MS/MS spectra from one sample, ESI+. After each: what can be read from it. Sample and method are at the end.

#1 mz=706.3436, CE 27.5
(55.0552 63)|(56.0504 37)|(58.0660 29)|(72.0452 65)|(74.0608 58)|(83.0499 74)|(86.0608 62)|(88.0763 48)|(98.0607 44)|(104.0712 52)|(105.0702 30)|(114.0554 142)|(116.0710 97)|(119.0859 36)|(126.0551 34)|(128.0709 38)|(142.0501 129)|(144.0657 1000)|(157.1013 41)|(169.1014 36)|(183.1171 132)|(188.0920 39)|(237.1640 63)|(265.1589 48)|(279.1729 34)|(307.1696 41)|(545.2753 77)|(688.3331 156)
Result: Tentative composition C36H52NO13+.
Fragment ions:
m/z 688.3331 C36H50NO12+
m/z 545.2753 C30H41O9+
m/z 307.1696 C21H23O2+
m/z 265.1589 C19H21O+
m/z 237.1640 C18H21+
m/z 183.1171 C14H15+
m/z 157.1013 C12H13+
m/z 144.0657 C6H10NO3+
m/z 142.0501 C6H8NO3+
m/z 116.0710 C5H10NO2+
m/z 114.0554 C5H8NO2+
m/z 104.0712 C4H10NO2+
m/z 98.0607 C5H8NO+
m/z 88.0763 C4H10NO+
m/z 86.0608 C4H8NO+
m/z 83.0499 C5H7O+
m/z 74.0608 C3H8NO+
m/z 72.0452 C3H6NO+
m/z 55.0552 C4H7+

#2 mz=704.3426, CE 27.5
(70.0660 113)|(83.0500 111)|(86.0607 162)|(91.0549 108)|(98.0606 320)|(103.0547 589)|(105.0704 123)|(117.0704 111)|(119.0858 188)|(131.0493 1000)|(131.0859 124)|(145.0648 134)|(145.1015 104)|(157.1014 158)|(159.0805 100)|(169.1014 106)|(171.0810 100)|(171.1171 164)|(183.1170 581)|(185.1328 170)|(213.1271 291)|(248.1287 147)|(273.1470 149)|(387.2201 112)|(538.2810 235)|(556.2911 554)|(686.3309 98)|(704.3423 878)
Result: Tentative composition C40H50NO10+.
Fragment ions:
m/z 704.3423 C40H50NO10+ precursor
m/z 556.2911 C31H42NO8+
m/z 538.2810 C31H40NO7+
m/z 387.2201 C26H29NO2+•
m/z 248.1287 C14H18NO3+
m/z 213.1271 C15H17O+
m/z 185.1328 C14H17+
m/z 183.1170 C14H15+
m/z 171.1171 C13H15+
m/z 171.0810 C12H11O+
m/z 169.1014 C13H13+
m/z 159.0805 C11H11O+
m/z 157.1014 C12H13+
m/z 145.1015 C11H13+
m/z 145.0648 C10H9O+
m/z 131.0859 C10H11+
m/z 131.0493 C9H7O+
m/z 119.0858 C9H11+
m/z 117.0704 C9H9+
m/z 105.0704 C8H9+
m/z 103.0547 C8H7+
m/z 98.0606 C5H8NO+
m/z 91.0549 C7H7+
m/z 86.0607 C4H8NO+
m/z 83.0500 C5H7O+
m/z 70.0660 C4H8N+

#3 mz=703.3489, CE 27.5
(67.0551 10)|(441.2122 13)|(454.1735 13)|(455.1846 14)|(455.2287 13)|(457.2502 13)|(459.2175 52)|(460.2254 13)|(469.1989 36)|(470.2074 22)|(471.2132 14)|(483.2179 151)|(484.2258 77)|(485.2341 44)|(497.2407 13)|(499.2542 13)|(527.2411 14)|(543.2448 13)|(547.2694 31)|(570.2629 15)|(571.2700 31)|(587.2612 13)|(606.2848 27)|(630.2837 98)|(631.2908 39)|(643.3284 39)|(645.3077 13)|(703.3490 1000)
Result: Neutral losses: C2H4O2 to 643.3284.

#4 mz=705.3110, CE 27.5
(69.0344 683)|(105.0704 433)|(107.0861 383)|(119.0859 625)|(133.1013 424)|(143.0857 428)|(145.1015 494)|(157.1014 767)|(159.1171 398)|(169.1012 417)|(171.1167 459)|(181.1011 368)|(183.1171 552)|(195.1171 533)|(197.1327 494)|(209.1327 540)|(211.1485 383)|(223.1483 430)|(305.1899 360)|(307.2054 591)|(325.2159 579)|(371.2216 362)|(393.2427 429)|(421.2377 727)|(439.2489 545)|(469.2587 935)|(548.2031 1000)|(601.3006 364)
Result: By mass alone: 171.1167 C13H15+, 169.1012 C13H13+, 159.1171 C12H15+, 157.1014 C12H13+, 145.1015 C11H13+, 143.0857 C11H11+, 133.1013 C10H13+, 119.0859 C9H11+, 107.0861 C8H11+, 105.0704 C8H9+.

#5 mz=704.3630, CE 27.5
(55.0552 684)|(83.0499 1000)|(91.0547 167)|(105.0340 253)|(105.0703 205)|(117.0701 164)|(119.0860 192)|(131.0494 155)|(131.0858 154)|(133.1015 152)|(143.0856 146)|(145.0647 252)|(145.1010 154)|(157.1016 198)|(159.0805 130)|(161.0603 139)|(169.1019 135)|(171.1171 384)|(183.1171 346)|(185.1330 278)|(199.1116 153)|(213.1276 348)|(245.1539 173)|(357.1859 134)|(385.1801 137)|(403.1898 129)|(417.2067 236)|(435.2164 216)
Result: By mass alone: 171.1171 C13H15+, 169.1019 C13H13+, 159.0805 C11H11O+, 157.1016 C12H13+, 143.0856 C11H11+, 133.1015 C10H13+, 131.0858 C10H11+, 119.0860 C9H11+, 117.0701 C9H9+, 105.0703 C8H9+, 91.0547 C7H7+, 83.0499 C5H7O+.

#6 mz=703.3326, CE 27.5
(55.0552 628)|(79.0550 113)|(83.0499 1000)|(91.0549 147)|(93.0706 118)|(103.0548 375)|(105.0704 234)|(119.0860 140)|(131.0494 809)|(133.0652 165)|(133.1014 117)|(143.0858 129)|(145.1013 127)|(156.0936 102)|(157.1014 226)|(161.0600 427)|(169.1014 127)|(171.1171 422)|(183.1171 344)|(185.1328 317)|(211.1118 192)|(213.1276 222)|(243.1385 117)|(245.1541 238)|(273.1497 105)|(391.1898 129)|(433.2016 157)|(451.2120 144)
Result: Likely formula C37H50O13 ([M+H]+, ion C37H51O13+).
Fragment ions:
m/z 451.2120 C27H31O6+
m/z 433.2016 C27H29O5+
m/z 273.1497 C17H21O3+
m/z 245.1541 C16H21O2+
m/z 243.1385 C16H19O2+
m/z 213.1276 C15H17O+
m/z 211.1118 C15H15O+
m/z 185.1328 C14H17+
m/z 183.1171 C14H15+
m/z 171.1171 C13H15+
m/z 169.1014 C13H13+
m/z 161.0600 C10H9O2+
m/z 157.1014 C12H13+
m/z 156.0936 C12H12+•
m/z 145.1013 C11H13+
m/z 143.0858 C11H11+
m/z 133.1014 C10H13+
m/z 133.0652 C9H9O+
m/z 131.0494 C9H7O+
m/z 119.0860 C9H11+
m/z 105.0704 C8H9+
m/z 103.0548 C8H7+
m/z 93.0706 C7H9+
m/z 91.0549 C7H7+
m/z 83.0499 C5H7O+
m/z 79.0550 C6H7+
m/z 55.0552 C4H7+

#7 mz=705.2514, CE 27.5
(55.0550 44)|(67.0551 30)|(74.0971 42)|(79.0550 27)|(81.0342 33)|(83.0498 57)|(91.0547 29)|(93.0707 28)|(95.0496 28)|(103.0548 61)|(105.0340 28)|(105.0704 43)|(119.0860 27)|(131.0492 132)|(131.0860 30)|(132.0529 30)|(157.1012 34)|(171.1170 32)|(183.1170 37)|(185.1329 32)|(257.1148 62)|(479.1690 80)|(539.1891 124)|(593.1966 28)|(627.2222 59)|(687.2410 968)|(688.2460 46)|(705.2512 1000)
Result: Neutral losses: H2O to 687.2410. By mass alone: 103.0548 C8H7+, 83.0498 C5H7O+. Ranked ion formulas (unconfirmed): C33H41N2O15+ (89% of fragment height).

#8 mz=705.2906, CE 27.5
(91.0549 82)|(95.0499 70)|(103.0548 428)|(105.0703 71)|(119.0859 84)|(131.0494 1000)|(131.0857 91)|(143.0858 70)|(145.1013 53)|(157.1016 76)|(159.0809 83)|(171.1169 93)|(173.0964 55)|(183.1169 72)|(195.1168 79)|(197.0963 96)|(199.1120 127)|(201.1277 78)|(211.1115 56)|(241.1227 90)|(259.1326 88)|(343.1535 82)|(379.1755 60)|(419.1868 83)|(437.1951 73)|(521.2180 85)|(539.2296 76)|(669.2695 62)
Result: Tentative composition C39H45O12+.
Fragment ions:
m/z 669.2695 C39H41O10+
m/z 539.2296 C30H35O9+
m/z 521.2180 C30H33O8+
m/z 419.1868 C26H27O5+
m/z 379.1755 C20H27O7+
m/z 241.1227 C16H17O2+
m/z 211.1115 C15H15O+
m/z 201.1277 C14H17O+
m/z 199.1120 C14H15O+
m/z 197.0963 C14H13O+
m/z 195.1168 C15H15+
m/z 183.1169 C14H15+
m/z 173.0964 C12H13O+
m/z 171.1169 C13H15+
m/z 159.0809 C11H11O+
m/z 157.1016 C12H13+
m/z 145.1013 C11H13+
m/z 143.0858 C11H11+
m/z 131.0857 C10H11+
m/z 131.0494 C9H7O+
m/z 119.0859 C9H11+
m/z 105.0703 C8H9+
m/z 103.0548 C8H7+
m/z 95.0499 C6H7O+
m/z 91.0549 C7H7+

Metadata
Organism listed for the study: Melia azedarach
Instrument: Q Exactive
Title: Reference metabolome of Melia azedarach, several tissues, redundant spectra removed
